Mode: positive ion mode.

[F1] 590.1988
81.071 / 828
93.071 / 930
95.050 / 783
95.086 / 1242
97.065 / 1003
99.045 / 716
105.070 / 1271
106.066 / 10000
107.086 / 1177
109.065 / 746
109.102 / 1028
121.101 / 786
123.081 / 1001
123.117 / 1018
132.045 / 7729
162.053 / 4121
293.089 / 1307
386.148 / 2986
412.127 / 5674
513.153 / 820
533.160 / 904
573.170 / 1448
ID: Ion C29H26F6N5O2+, likely [M+NH4]+ of C29H22F6N4O2; structure open. Class: Benzene and substituted derivatives. RT = 10.5 min.
Assigned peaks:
81.071 C6H9+
95.086 C7H11+
97.065 C6H9O+
99.045 C5H7O2+
105.070 C8H9+
109.065 C7H9O+
109.102 C8H13+
123.117 C9H15+
132.045 C8H6NO+
162.053 C7H7F3N+
386.148 C21H19F3N3O+
513.153 C27H19F6N4+
Possible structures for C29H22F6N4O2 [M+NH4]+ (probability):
O=C(Nc1ccc(Cc2ccc(NC(=O)Nc3ccccc3C(F)(F)F)cc2)cc1)Nc1ccccc1C(F)(F)F, p=0.33
O=C(Nc1ccc(Cc2ccc(NC(=O)Nc3cccc(C(F)(F)F)c3)cc2)cc1)Nc1cccc(C(F)(F)F)c1, p=0.07
something else, p=0.60

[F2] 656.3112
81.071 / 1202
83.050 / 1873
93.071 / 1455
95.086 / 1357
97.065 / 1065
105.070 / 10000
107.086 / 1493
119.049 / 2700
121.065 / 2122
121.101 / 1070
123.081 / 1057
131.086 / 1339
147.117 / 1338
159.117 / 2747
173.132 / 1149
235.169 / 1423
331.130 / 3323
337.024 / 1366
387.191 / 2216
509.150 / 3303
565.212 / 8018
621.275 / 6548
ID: Neutral losses: H2O + NH3 to 621.275. By mass alone: 173.132 C13H17+, 159.117 C12H15+, 147.117 C11H15+, 131.086 C10H11+, 121.065 C8H9O+, 107.086 C8H11+, 105.070 C8H9+, 97.065 C6H9O+, 95.086 C7H11+, 93.071 C7H9+, 83.050 C5H7O+, 81.071 C6H9+. Formula: undetermined. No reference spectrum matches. RT = 10.5 min

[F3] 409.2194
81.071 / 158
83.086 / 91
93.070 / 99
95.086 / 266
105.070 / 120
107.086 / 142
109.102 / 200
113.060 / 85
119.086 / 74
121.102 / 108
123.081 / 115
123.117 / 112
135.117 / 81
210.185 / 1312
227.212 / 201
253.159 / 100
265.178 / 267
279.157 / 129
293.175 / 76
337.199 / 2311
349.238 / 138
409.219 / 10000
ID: Ion C20H34NaO7+, likely [M+Na]+ of C20H34O7; structure open. RT = 10.6 min.
Assigned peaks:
81.071 C6H9+
93.070 C7H9+
95.086 C7H11+
105.070 C8H9+
107.086 C8H11+
109.102 C8H13+
123.117 C9H15+
253.159 C18H21O+
265.178 C14H26NaO3+
279.157 C14H24NaO4+
337.199 C17H30NaO5+
409.219 C20H34NaO7+ precursor

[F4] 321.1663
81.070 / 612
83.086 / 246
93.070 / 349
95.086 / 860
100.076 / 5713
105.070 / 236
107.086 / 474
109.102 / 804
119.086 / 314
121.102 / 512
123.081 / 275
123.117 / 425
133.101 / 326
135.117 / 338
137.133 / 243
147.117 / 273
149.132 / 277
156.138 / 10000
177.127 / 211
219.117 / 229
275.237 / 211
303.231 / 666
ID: Tentative composition C16H26NaO5+. This spectrum alone may not be enough to confirm it. Some main peaks are unassigned, so the spectrum may be mixed. RT = 10.6 min

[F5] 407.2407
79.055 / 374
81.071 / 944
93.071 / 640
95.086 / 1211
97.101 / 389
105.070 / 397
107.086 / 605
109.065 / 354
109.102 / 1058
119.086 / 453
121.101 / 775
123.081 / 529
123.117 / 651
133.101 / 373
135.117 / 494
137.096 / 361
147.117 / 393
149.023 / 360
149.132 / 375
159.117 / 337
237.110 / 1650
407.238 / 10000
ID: By mass alone: 159.117 C12H15+, 149.132 C11H17+, 135.117 C10H15+, 123.117 C9H15+, 119.086 C9H11+, 109.102 C8H13+, 109.065 C7H9O+, 107.086 C8H11+, 105.070 C8H9+, 97.101 C7H13+, 95.086 C7H11+, 93.071 C7H9+, 79.055 C6H7+. Ranked ion formulas (unconfirmed): C21H36NaO6+ (score 0.08, explains 82%). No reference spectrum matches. RT = 10.7 min

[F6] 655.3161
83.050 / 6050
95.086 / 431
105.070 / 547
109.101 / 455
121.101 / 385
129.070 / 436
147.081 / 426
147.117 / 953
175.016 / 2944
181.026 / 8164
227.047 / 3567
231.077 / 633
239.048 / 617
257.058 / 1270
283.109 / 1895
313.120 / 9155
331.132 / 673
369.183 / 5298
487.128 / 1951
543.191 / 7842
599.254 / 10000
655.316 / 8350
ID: Tentative composition C33H53O9P2+. RT = 10.7 min.
Assigned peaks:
83.050 C5H7O+
95.086 C7H11+
105.070 C8H9+
109.101 C8H13+
129.070 C10H9+
147.081 C10H11O+
147.117 C11H15+
175.016 C6H8O4P+
181.026 C5H10O5P+
227.047 C10H12O4P+
239.048 C11H12O4P+
257.058 C11H14O5P+
283.109 C14H20O4P+
313.120 C15H22O5P+
331.132 C15H24O6P+
369.183 C19H30O5P+
543.191 C25H37O9P2+
599.254 C29H45O9P2+
655.316 C33H53O9P2+ precursor
Possible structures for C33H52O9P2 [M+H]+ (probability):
CC(C)(C)c1ccc(OP(=O)(O)OCC2(CO)COP(=O)(Oc3ccc(C(C)(C)C)cc3C(C)(C)C)OC2)c(C(C)(C)C)c1 (in silico), p=0.13
something else, p=0.87

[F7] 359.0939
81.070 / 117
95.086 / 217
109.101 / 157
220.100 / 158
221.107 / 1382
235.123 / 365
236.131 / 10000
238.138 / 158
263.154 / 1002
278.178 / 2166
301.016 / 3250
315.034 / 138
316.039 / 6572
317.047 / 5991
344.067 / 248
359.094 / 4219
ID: Neutral losses: C3H6 to 317.047. Ranked ion formulas (unconfirmed): C19H22Cl2NaO+ (score 0.09, explains 78%). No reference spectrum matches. RT = 10.9 min

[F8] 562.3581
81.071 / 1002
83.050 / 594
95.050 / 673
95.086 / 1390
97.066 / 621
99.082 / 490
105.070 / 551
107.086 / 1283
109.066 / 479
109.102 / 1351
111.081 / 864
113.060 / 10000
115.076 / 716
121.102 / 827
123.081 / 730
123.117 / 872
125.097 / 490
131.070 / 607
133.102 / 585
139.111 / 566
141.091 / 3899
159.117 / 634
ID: Tentative composition C28H52NO10+. RT = 11.0 min.
Assigned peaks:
81.071 C6H9+
83.050 C5H7O+
95.050 C6H7O+
95.086 C7H11+
97.066 C6H9O+
99.082 C6H11O+
105.070 C8H9+
107.086 C8H11+
109.066 C7H9O+
109.102 C8H13+
111.081 C7H11O+
113.060 C6H9O2+
115.076 C6H11O2+
123.117 C9H15+
125.097 C8H13O+
131.070 C6H11O3+
139.111 C9H15O+
141.091 C8H13O2+
159.117 C12H15+

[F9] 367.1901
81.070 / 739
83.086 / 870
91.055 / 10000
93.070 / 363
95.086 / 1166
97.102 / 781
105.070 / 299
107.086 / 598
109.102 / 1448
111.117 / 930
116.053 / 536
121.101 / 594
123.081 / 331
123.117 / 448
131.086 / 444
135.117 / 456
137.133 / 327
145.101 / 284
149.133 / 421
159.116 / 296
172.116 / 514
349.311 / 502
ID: Tentative composition C23H27O4+. RT = 11.0 min.
Assigned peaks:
81.070 C6H9+
83.086 C6H11+
91.055 C7H7+
95.086 C7H11+
97.102 C7H13+
107.086 C8H11+
109.102 C8H13+
111.117 C8H15+
123.117 C9H15+
131.086 C10H11+
135.117 C10H15+
149.133 C11H17+

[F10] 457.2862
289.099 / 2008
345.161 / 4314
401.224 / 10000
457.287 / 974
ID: Ion C28H42O3P+, likely [M+H]+ of C28H41O3P; structure open. RT = 11.4 min.
Assigned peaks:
289.099 C16H18O3P+
345.161 C20H26O3P+
401.224 C24H34O3P+
457.287 C28H42O3P+ precursor
Possible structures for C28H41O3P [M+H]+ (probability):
CC(C)(C)c1cc(C(C)(C)C)c2op(O)oc3c(C(C)(C)C)cc(C(C)(C)C)cc3c2c1, p=0.27
something else, p=0.73

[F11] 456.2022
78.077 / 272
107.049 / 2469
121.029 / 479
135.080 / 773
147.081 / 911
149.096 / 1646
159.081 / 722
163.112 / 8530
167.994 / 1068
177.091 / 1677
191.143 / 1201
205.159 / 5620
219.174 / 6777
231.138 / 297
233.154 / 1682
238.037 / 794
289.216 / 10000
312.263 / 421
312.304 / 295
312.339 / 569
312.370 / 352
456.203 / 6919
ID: Ion C26H34NO2S2+, likely [M+H]+ of C26H33NO2S2; structure open. RT = 12.1 min.
Assigned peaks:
107.049 C7H7O+
121.029 C7H5O2+
147.081 C10H11O+
149.096 C10H13O+
159.081 C11H11O+
163.112 C11H15O+
167.994 C7H6NS2+
177.091 C11H13O2+
191.143 C13H19O+
205.159 C14H21O+
219.174 C15H23O+
233.154 C15H21O2+
238.037 C11H12NOS2+
289.216 C19H29O2+
456.203 C26H34NO2S2+ precursor

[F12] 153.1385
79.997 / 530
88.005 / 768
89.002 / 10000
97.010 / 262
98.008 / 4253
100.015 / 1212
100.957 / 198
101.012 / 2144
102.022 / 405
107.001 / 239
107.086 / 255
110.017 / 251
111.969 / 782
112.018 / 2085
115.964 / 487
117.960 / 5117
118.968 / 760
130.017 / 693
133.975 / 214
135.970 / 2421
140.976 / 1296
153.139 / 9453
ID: Tentative composition C9H17N2+. This spectrum alone may not be enough to confirm it. Some main peaks are unassigned, so the spectrum may be mixed. RT = 13.1 min

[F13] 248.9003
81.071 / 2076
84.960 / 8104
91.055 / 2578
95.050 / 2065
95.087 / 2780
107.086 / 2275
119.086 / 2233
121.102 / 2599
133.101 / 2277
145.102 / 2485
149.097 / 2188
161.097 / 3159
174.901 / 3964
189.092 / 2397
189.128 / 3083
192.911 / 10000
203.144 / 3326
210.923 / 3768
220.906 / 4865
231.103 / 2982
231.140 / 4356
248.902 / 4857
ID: Neutral losses: CO to 220.906, C2H2O3 to 174.901. Formula: undetermined. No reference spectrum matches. RT = 13.3 min

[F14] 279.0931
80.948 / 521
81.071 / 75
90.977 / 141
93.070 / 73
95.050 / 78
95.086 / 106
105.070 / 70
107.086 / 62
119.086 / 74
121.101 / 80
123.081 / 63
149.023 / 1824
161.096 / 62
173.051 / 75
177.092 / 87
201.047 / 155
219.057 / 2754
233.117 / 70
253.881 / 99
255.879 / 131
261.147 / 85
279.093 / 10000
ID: Composition C18H16OP+; not identified further. RT = 13.4 min

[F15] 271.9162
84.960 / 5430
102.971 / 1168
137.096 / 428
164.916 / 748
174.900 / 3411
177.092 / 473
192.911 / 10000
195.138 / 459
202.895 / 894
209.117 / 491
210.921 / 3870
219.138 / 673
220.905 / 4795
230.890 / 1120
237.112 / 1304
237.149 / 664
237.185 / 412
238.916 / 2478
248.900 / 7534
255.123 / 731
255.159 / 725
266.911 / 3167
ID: Likely inorganic or metal-containing ion. RT = 13.5 min

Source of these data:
Species named by the depositors: Lingulodinium
Instrument: Q Exactive
Preparation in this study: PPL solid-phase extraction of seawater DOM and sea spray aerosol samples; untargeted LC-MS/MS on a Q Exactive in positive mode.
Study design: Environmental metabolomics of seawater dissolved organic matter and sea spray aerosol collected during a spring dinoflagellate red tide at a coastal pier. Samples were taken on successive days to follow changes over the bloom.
Material: sea spray aerosol (PPL extracted)
Setting: coastal pier, red tide bloom
Method: positive mode
Dataset: Environmental Metabolomics from Red Tide, Spring 2020 at Scripps Pier (San Diego, Southern California), TOM + SSA
Accession: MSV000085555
